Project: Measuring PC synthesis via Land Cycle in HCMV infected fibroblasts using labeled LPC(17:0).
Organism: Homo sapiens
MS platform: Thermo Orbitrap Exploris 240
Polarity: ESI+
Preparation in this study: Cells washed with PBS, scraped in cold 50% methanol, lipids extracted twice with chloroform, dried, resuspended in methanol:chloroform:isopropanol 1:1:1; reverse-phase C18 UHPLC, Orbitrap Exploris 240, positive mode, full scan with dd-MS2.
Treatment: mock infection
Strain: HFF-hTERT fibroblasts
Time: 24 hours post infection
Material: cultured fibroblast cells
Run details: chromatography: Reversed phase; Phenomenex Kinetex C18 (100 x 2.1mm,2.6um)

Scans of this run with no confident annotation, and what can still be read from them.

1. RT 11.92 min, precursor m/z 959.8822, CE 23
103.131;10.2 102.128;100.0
Ion formula probably C61H116NO6+. What was isolated is the M+1 isotope of that ion.

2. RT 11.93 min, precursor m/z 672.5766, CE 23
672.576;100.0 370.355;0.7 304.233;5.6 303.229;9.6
A weak lead: CE 18:2, C45H76O2, [M+Na]+. What was isolated is the M+1 isotope of that ion.

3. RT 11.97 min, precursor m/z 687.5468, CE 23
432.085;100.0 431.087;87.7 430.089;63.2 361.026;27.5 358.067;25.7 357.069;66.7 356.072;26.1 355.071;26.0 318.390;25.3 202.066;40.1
Ion formula probably C45H76KO2+. This ion alone may not settle the call. Much of the strong signal is not assigned to this ion.

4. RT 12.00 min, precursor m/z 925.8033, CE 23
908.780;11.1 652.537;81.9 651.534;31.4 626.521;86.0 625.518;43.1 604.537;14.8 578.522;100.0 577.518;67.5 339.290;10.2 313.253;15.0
Ion formula C59H106NO6+; adduct and structure open. What was isolated is the M+1 isotope of that ion.

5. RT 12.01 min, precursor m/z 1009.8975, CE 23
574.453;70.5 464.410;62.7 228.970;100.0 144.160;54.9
Ion formula probably C65H118NO6+. What was isolated is the M+1 isotope of that ion.

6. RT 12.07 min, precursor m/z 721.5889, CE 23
721.588;100.0 [C49H78NaO2+ precursor] 353.245;14.5 [C22H34NaO2+] 228.962;0.7
A weak lead: CE 22:5, C49H78O2, [M+Na]+. This scan alone may not settle the call.

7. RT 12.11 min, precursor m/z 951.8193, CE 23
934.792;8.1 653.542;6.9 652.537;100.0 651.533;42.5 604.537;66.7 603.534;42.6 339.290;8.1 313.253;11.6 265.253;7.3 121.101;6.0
Ion formula C61H108NO6+; adduct and structure open. What was isolated is the M+1 isotope of that ion.

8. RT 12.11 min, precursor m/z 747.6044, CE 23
747.604;100.0 [C51H80NaO2+ precursor] 659.540;0.5 615.779;0.5 379.261;13.8 [C24H36NaO2+] 367.216;0.6 228.966;1.2 202.089;1.0
Likely the lipid CE 24:6 (C51H80O2, [M+Na]+). This ion alone may not settle the call.

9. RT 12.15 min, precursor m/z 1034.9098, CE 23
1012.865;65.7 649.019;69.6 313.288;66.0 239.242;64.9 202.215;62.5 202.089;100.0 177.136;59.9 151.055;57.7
Ion formula probably C67H120NO6+. Much of the strong signal is not assigned to this ion.

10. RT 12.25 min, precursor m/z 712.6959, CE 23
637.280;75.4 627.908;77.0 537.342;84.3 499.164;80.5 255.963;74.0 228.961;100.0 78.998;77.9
Ion formula probably C48H90NO2+. This scan alone may not settle the call. Much of the strong signal is not assigned to this ion.

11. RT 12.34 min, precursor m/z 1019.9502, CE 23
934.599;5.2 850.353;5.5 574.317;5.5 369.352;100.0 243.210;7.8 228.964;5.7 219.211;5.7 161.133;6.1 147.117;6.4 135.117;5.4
Not annotated.

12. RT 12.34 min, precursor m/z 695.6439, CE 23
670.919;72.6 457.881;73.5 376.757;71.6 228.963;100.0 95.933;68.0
Likely inorganic or metal-containing ion.

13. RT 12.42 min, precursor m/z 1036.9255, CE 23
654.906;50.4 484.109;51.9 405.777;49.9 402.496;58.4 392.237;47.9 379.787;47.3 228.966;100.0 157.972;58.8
Ion formula probably C67H122NO6+. Much of the strong signal is not assigned to this ion.

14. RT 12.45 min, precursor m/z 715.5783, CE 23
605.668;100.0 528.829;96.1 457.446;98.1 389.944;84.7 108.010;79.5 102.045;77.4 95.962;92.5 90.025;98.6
Ion formula probably C47H80KO2+. This ion alone may not settle the call.

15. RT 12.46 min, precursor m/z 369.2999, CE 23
369.302;100.0 [C22H41O4+ precursor] 259.241;6.1 [C19H31+] 243.211;6.9 161.132;12.5 [C12H17+] 147.117;14.0 [C11H15+] 135.117;8.2 [C10H15+] 127.112;26.7 [C8H15O+] 109.101;8.5 [C8H13+] 81.070;10.4 [C6H9+] 57.070;12.5 [C4H9+]
Ion formula probably C22H41O4+. The spectrum may be mixed.

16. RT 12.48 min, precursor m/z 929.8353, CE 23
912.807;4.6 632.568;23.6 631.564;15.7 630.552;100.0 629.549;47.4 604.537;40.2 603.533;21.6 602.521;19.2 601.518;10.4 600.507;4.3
Ion formula C59H110NO6+; adduct and structure open. What was isolated is the M+1 isotope of that ion.

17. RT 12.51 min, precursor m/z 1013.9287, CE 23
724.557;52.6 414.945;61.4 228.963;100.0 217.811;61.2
Ion formula probably C65H122NO6+. What was isolated is the M+1 isotope of that ion.

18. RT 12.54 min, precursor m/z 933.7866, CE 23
933.786;100.0 [C59H106NaO6+ precursor] 677.548;0.7 [C43H74NaO4+] 651.530;2.4 [C41H72NaO4+] 649.514;0.8 629.551;0.6 [C41H73O4+] 625.518;0.7 599.502;0.5 102.128;2.0
Ion C59H106NaO6+, likely [M+Na]+ of C59H106O6; structure open. Class: Glycerolipids.

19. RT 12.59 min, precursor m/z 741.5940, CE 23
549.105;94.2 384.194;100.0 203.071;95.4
Ion formula probably C49H82KO2+. This ion alone may not settle the call.

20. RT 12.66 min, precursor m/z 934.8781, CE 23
677.553;13.6 652.536;9.7 651.533;7.8 605.551;10.3 [C39H73O4+] 603.538;8.8 577.518;7.1 [C37H69O4+] 390.238;7.5 277.918;7.3 122.846;7.1 102.128;100.0
Ion formula probably C59H116NO6+. Class: Glycerolipids.

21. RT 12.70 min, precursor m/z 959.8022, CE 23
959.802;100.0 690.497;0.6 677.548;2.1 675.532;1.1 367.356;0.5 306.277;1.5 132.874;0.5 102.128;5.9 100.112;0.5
Ion formula C61H108NaO6+; adduct and structure open. This ion alone may not settle the call.

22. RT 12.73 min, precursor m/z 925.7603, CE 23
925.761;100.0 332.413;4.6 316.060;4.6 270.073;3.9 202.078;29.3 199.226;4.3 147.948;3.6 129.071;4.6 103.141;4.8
Ion formula C57H106KO6+; adduct and structure open. This ion alone may not settle the call.

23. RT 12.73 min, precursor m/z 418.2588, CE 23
407.386;12.4 380.237;13.4 377.241;13.0 207.252;13.5 202.078;100.0 [C16H10+•] 111.980;13.1 [C4O4+•] 61.023;11.7 53.993;13.1
Ion formula probably C24H36NO5+. This scan alone may not settle the call.
Chance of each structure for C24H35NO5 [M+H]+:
Decoquinate, CCCCCCCCCCOc1cc2c(O)c(C(=O)OCC)cnc2cc1OCC: 0.21
other: 0.79

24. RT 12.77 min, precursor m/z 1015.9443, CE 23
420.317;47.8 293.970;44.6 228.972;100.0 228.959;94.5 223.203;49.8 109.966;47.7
Ion formula probably C65H124NO6+. What was isolated is the M+1 isotope of that ion.

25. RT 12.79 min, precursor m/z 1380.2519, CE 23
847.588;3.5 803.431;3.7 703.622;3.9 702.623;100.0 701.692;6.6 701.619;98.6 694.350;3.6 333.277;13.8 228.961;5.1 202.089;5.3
Ion formula probably C94H164NaO4+. This ion alone may not settle the call. Much of the strong signal is not assigned to this ion.

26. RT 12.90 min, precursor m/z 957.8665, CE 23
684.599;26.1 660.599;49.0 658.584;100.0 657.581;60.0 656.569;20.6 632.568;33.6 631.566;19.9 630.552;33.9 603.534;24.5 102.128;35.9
Ion formula C61H114NO6+; adduct and structure open. What was isolated is the M+1 isotope of that ion.

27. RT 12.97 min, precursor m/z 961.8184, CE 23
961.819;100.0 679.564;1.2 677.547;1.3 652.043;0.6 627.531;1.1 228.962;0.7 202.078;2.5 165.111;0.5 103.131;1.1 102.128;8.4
Ion formula C61H110NaO6+; adduct and structure open.

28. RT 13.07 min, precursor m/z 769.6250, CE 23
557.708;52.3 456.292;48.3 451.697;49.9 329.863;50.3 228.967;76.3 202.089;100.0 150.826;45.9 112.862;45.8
Ion formula probably C51H86KO2+. This ion alone may not settle the call.

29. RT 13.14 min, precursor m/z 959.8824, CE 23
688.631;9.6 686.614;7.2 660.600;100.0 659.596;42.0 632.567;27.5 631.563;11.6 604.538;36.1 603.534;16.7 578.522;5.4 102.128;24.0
Ion formula probably C61H116NO6+. What was isolated is the M+1 isotope of that ion.

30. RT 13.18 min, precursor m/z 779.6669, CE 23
779.666;100.0 [C53H88NaO2+ precursor] 478.932;1.2 461.522;1.0 411.323;12.2 [C26H44NaO2+] 394.884;1.0 329.239;1.1 238.831;1.4 228.969;1.6 165.113;1.1 114.123;1.1
A weak lead: CE 26:4, C53H88O2, [M+Na]+. This ion alone may not settle the call.
